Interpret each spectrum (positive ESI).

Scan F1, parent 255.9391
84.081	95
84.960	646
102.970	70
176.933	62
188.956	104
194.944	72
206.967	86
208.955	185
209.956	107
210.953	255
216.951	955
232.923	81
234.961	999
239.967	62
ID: Reads as inorganic or metal-containing ion. Retention time: 13 s.

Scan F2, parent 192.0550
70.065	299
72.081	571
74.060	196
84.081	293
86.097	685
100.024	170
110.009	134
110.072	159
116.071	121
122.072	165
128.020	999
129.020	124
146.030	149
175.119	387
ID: Low-mass fragments fit 116.071 C5H10NO2+, 110.072 C5H8N3+, 84.081 C5H10N+, 74.060 C3H8NO+, 72.081 C4H10N+, 70.065 C4H8N+. Commonly read as 110.072 (histidine immonium), 84.081 (lysine or pipecolate immonium), 70.065 (proline immonium), though other structures fit. Retention time: 21 s.

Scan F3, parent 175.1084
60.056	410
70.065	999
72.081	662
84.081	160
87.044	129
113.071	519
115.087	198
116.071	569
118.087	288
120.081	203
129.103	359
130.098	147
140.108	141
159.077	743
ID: [M+H]+ of C7H14N2O3; a weak lead is Gly-Val, CC(C)C(NC(=O)CN)C(=O)O or something close to it. Likely class: Carboxylic acids and derivatives. Retention time: 23 s.
Peaks: 159.077 C6H11N2O3+ (CH4 lost) | 129.103 C6H13N2O+ (CH2O2 lost) | 118.087 C5H12NO2+ (C2H3NO lost) | 116.071 C5H10NO2+ (C2H5NO lost) | 115.087 C5H11N2O+ (C2H4O2 lost) | 113.071 C5H9N2O+ (C2H6O2 lost) | 87.044 C4H7O2+ (C3H8N2O lost) | 84.081 C5H10N+ (C2H5NO3 lost) | 72.081 C4H10N+ (C3H5NO3 lost) | 70.065 C4H8N+ (C3H7NO3 lost)
Chance of each structure for C7H14N2O3 [M+H]+: Gly-Val, CC(C)C(NC(=O)CN)C(=O)O, p=0.44 | other, p=0.56

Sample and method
Species: Mus musculus
Instrument: Q-Exactive
This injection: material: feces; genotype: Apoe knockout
Data set: ApoEKO IHC mousegut
